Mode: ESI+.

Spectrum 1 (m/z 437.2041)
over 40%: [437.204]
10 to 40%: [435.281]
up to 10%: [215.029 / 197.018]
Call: Composition C23H30N2NaO5+; not identified further. Another ion of the same compound would help confirm this. It comes off at 5.8 min.

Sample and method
Source: Homo sapiens
MS platform: maXis
Preparation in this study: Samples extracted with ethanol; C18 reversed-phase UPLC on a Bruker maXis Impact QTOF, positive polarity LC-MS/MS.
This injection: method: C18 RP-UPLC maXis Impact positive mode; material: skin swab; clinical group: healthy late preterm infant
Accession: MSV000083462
